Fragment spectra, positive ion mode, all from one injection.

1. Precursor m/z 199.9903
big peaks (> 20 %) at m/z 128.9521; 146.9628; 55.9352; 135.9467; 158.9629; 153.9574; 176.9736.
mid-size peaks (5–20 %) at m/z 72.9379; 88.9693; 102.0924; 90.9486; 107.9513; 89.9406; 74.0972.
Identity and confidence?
Reads as inorganic or metal-containing ion. Retention time: 217 s.

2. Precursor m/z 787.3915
big peaks (> 20 %) at m/z 70.0659 [C4H8N+]; 230.1157; 217.0841; 189.0888; 459.2125; 558.2825; 102.0559 [C4H8NO2+]; 86.0972 [C5H12N+]; 346.1277; 126.0564 [C6H8NO2+]; 84.0454 [C4H6NO+].
mid-size peaks (5–20 %) at m/z 154.0514 [C7H8NO3+]; 60.0452 [C2H6NO+]; 72.0815 [C4H10N+].
Annotation?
Likely formula C33H54N8O14 ([M+H]+, ion C33H55N8O14+). A better scan would help confirm this. Retention time: 222 s.

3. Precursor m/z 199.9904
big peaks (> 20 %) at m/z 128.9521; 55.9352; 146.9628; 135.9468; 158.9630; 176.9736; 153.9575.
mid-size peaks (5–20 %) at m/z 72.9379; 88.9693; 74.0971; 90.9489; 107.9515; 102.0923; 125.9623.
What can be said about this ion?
Reads as inorganic or metal-containing ion. Retention time: 214 s.

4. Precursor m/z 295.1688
big peaks (> 20 %) at m/z 136.0771 [C8H10NO+ loss of C7H13NO3].
mid-size peaks (5–20 %) at m/z 91.0551 [C7H7+]; 119.0503 [C8H7O+ loss of C7H16N2O3]; 120.0819 [C8H10N+ loss of C7H13NO4]; 295.1678 [C15H23N2O4+ (precursor)].
small peaks (≤ 5 %) at m/z 86.0973 [C5H12N+]; 166.0878 [C9H12NO2+ loss of C6H11NO2]; 84.0451.
What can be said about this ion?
[M+H]+ of C15H22N2O4; a weak lead is H-Tyr-Leu-OH, CC(C)CC(NC(=O)C(N)Cc1ccc(O)cc1)C(=O)O or something close to it. Retention time: 214 s.
Possible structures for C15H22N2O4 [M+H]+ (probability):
  H-Tyr-Leu-OH, CC(C)CC(NC(=O)C(N)Cc1ccc(O)cc1)C(=O)O (0.09)
  H-Tyr-Ile-OH, CCC(C)C(NC(=O)C(N)Cc1ccc(O)cc1)C(=O)O (0.03)
  not listed (0.88)

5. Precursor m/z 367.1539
big peaks (> 20 %) at m/z 303.1366 [C16H19N2O4+ loss of CH2O2 + H2O]; 84.0816 [C5H10N+]; 258.1146 [C15H16NO3+ loss of C2H7NO4]; 321.1475 [C16H21N2O5+ loss of CH2O2]; 367.1526 [C17H23N2O7+ (precursor)].
mid-size peaks (5–20 %) at m/z 275.1411 [C15H19N2O3+ loss of C2H4O4]; 349.1423 [C17H21N2O6+ loss of H2O]; 286.1104 [C16H16NO4+ loss of CH7NO3]; 257.1300 [C15H17N2O2+ loss of C2H6O5]; 86.0972 [C5H12N+]; 220.0627 [C11H10NO4+ loss of C6H13NO3]; 182.0831 [C9H12NO3+ loss of C8H11NO4]; 56.0503 [C3H6N+]; 276.1263 [C15H18NO4+ loss of C2H5NO3].
Annotation?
Likely formula C17H22N2O7 ([M+H]+, ion C17H23N2O7+). Class: Carboxylic acids and derivatives. A better scan would help confirm this. Retention time: 218 s.

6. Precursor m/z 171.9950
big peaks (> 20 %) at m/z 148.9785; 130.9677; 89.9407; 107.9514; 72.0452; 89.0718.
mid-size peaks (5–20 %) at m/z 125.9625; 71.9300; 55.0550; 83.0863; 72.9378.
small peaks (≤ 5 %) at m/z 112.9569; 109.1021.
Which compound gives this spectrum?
Reads as inorganic or metal-containing ion. Retention time: 219 s.

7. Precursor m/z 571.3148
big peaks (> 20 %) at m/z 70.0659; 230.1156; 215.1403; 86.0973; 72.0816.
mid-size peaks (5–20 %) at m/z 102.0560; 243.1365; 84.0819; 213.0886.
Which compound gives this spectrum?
By mass alone: 102.0560 C4H8NO2+, 86.0973 C5H12N+, 84.0819 C5H10N+, 72.0816 C4H10N+, 70.0659 C4H8N+. Formula: undetermined. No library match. Retention time: 221 s.

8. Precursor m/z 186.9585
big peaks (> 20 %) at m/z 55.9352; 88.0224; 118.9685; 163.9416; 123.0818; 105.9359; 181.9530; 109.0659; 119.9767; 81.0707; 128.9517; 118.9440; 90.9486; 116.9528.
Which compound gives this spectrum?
Reads as inorganic or metal-containing ion. Retention time: 222 s.

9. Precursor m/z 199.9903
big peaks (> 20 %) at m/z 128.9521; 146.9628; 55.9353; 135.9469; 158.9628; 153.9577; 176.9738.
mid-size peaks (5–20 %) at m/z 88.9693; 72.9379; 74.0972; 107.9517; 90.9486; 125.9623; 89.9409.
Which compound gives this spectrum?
Reads as inorganic or metal-containing ion. Retention time: 224 s.

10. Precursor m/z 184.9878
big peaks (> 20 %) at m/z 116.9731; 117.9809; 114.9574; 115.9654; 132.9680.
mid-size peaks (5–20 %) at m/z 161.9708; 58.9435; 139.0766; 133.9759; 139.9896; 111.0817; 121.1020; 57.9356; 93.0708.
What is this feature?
Reads as inorganic or metal-containing ion. Retention time: 218 s.

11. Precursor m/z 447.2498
big peaks (> 20 %) at m/z 72.0815 [C4H10N+]; 219.1362; 201.1254 [C9H17N2O3+]; 229.1203; 86.0973 [C5H12N+].
mid-size peaks (5–20 %) at m/z 102.0560 [C4H8NO2+]; 132.1033 [C6H14NO2+]; 60.0452 [C2H6NO+]; 173.1303 [C8H17N2O2+]; 55.0551 [C4H7+]; 84.0452 [C4H6NO+]; 316.1530; 429.2350 [C19H33N4O7+ loss of H2O]; 126.0560 [C6H8NO2+].
Which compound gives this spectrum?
Likely formula C19H34N4O8 ([M+H]+, ion C19H35N4O8+). A better scan would help confirm this. Retention time: 216 s.

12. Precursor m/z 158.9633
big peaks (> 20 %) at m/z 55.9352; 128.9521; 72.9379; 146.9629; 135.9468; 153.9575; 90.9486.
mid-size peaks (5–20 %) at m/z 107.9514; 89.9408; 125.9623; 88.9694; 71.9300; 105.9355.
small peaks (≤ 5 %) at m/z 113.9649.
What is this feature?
Reads as inorganic or metal-containing ion. Retention time: 223 s.

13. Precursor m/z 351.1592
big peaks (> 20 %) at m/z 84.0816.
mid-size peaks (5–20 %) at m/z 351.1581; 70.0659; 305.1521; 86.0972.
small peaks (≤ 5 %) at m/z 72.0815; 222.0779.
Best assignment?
Losses from the precursor: CH2O2 to 305.1521. By mass alone: 86.0972 C5H12N+, 84.0816 C5H10N+, 70.0659 C4H8N+. Ranked ion formulas (unconfirmed): C14H27N2O6S+ 0.29; C17H23N2O6+ 0.16; C17H24ClN4O2+ 0.08. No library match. Retention time: 223 s.

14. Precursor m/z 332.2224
big peaks (> 20 %) at m/z 187.1460 [C9H19N2O2+ loss of C6H11NO3]; 86.0973 [C5H12N+]; 215.1410 [C10H19N2O3+ loss of C5H11NO2]; 74.0609 [C3H8NO+].
mid-size peaks (5–20 %) at m/z 101.0718 [C4H9N2O+]; 142.1241 [C8H16NO+ loss of C7H14N2O4]; 259.1923 [C14H27O4+ loss of CH3N3O]; 56.0503 [C3H6N+]; 203.1295 [C10H19O4+ loss of C5H11N3O]; 69.0708 [C5H9+]; 84.0449 [C4H6NO+].
small peaks (≤ 5 %) at m/z 139.1132 [C9H15O+ loss of C6H15N3O4]; 81.0708 [C6H9+]; 231.1721.
Best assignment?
Likely formula C15H29N3O5 ([M+H]+, ion C15H30N3O5+). A better scan would help confirm this. Retention time: 219 s.
Possible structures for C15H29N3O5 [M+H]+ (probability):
  Leu-Thr-Val, CC(C)CC(N)C(=O)NC(C(=O)NC(C(=O)O)C(C)C)C(C)O (0.05)
  Val-Thr-Leu, CC(C)CC(NC(=O)C(NC(=O)C(N)C(C)C)C(C)O)C(=O)O (0.05)
  not listed (0.90)

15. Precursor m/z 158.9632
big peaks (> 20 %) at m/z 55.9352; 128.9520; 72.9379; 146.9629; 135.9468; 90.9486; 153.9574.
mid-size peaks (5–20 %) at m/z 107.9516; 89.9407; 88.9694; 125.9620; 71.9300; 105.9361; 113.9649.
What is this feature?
Reads as inorganic or metal-containing ion. Retention time: 220 s.

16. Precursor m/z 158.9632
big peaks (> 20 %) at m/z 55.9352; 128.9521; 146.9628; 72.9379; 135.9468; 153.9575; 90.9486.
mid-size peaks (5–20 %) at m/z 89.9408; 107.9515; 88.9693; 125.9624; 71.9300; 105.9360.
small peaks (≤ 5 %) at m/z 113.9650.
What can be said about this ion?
Reads as inorganic or metal-containing ion. Retention time: 216 s.

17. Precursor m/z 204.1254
big peaks (> 20 %) at m/z 109.0659 [C7H9O+ loss of C2H9NO3]; 169.0876 [C9H13O3+ loss of H2O + NH3]; 123.0817 [C8H11O+ loss of CH7NO3]; 81.0707 [C6H9+ loss of C3H9NO4].
mid-size peaks (5–20 %) at m/z 187.0987 [C9H15O4+ loss of NH3]; 111.0451 [C6H7O2+ loss of C3H11NO2]; 127.0767 [C7H11O2+ loss of C2H7NO2]; 141.0925 [C8H13O2+ loss of CH5NO2].
small peaks (≤ 5 %) at m/z 99.0816; 151.0769; 79.0548.
Identity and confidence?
Ion formula probably C9H18NO4+. A better scan would help confirm this. Retention time: 217 s.

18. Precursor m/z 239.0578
big peaks (> 20 %) at m/z 221.0466 [C11H9O5+ loss of H2O]; 239.0573 [C11H11O6+ (precursor)]; 149.0613 [C9H9O2+ loss of C2H2O4].
mid-size peaks (5–20 %) at m/z 83.0134 [C4H3O2+ loss of C7H8O4]; 121.0660 [C8H9O+ loss of C3H2O5]; 119.0506 [C8H7O+ loss of C3H4O5]; 91.0547 [C7H7+ loss of C4H4O6]; 95.0502 [C6H7O+ loss of C5H4O5].
small peaks (≤ 5 %) at m/z 89.0606; 165.0563; 193.0534; 58.0660; 105.0348.
What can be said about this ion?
Likely formula C11H10O6 ([M+H]+, ion C11H11O6+). A better scan would help confirm this. Retention time: 228 s.

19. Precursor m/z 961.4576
big peaks (> 20 %) at m/z 70.0659 [C4H8N+]; 60.0452 [C2H6NO+]; 102.0561 [C4H8NO2+]; 732.3473; 84.0452 [C4H6NO+]; 86.0973 [C5H12N+]; 230.1161; 129.0672 [C5H9N2O2+]; 633.2771; 217.0839; 157.0624 [C6H9N2O3+]; 72.0815 [C4H10N+]; 199.0731; 329.1839.
What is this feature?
[M+H]+ of C39H64N10O18; a weak lead is CCC(C)C(NC(=O)C(CCC(=O)O)NC(=O)C(CCC(=O)O)NC(=O)C(CO)NC(=O)C(CO)NC(=O)C(N)CO)C(=O)NC(C(=O)N1CCCC1C(=O)NC(CC(N)=O)C(=O)O)C(C)C or something close to it. A better scan would help confirm this. Retention time: 225 s.

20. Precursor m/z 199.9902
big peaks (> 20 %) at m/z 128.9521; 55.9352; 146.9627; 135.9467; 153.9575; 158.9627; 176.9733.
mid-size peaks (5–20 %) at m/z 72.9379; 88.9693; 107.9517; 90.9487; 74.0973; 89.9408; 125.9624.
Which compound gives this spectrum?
Reads as inorganic or metal-containing ion. Retention time: 221 s.

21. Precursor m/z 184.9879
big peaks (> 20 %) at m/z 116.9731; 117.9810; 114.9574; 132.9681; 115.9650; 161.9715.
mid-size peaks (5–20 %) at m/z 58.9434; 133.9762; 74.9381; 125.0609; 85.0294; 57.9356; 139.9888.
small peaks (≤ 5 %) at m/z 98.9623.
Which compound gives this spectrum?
Reads as inorganic or metal-containing ion. Retention time: 227 s.

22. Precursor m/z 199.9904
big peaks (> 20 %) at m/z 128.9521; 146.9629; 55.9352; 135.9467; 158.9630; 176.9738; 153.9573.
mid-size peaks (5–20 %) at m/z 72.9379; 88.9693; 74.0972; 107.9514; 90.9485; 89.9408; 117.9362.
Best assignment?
Reads as inorganic or metal-containing ion. Retention time: 228 s.

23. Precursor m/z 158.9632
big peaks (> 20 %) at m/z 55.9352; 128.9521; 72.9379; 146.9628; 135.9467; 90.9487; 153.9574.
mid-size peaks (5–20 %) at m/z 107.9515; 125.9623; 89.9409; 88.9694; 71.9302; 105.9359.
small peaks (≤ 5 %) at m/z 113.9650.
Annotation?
Reads as inorganic or metal-containing ion. Retention time: 227 s.

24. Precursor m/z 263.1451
big peaks (> 20 %) at m/z 104.0539 [C4H10NS+ loss of C7H13NO3]; 56.0503 [C3H6N+]; 120.0820 [C8H10N+ loss of C3H13NO3S]; 61.0114 [C2H5S+]; 116.0719 [C5H10NO2+ loss of C6H13NOS]; 263.1433 [C11H23N2O3S+ (precursor)].
mid-size peaks (5–20 %) at m/z 70.0659 [C4H8N+ loss of C7H15NO3S]; 86.0974 [C5H12N+ loss of C6H11NO3S]; 215.1413 [C10H19N2O3+ loss of CH4S]; 132.1031 [C6H14NO2+ loss of C5H9NOS]; 74.0609 [C3H8NO+ loss of C8H15NO2S].
small peaks (≤ 5 %) at m/z 102.8832.
What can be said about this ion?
Likely formula C11H22N2O3S ([M+H]+, ion C11H23N2O3S+). Class: Carboxylic acids and derivatives. A better scan would help confirm this. Retention time: 223 s.
Possible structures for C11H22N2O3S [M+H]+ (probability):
  methionylisoleucine, CCC(C)C(NC(=O)C(N)CCSC)C(=O)O (0.30)
  Met-Leu, CSCCC(N)C(=O)NC(CC(C)C)C(=O)O (0.14)
  not listed (0.56)

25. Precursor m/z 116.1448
big peaks (> 20 %) at m/z 116.1446 [C7H18N+ (precursor)]; 74.0972 [C4H12N+ loss of C3H6].
mid-size peaks (5–20 %) at m/z 70.0659.
small peaks (≤ 5 %) at m/z 72.0451; 72.0815 [C4H10N+ loss of C3H8]; 74.9382.
What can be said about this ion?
Likely formula C7H17N ([M+H]+, ion C7H18N+). Retention time: 218 s.

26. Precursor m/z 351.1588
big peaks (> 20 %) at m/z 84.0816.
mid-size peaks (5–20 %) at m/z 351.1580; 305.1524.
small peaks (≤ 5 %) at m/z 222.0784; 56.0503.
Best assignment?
Losses from the precursor: CH2O2 to 305.1524. By mass alone: 84.0816 C5H10N+. Ranked ion formulas (unconfirmed): C17H23N2O6+ 0.21; C14H27N2O6S+ 0.20; C17H24ClN4O2+ 0.11. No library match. Retention time: 227 s.

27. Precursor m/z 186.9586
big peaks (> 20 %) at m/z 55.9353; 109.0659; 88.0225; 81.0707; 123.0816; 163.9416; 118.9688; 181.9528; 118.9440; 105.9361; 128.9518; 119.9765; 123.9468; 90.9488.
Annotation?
Reads as inorganic or metal-containing ion. Retention time: 214 s.

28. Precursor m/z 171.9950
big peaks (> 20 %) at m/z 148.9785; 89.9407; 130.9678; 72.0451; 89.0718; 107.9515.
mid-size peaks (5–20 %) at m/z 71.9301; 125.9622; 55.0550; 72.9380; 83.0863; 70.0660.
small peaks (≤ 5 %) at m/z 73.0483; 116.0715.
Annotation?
Reads as inorganic or metal-containing ion. Retention time: 215 s.

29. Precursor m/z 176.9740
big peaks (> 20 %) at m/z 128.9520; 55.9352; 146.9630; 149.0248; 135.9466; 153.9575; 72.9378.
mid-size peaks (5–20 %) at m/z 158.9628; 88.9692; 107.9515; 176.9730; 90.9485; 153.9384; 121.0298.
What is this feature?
Reads as inorganic or metal-containing ion. Retention time: 219 s.

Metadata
Species: Mus musculus
MS platform: Q Exactive
Study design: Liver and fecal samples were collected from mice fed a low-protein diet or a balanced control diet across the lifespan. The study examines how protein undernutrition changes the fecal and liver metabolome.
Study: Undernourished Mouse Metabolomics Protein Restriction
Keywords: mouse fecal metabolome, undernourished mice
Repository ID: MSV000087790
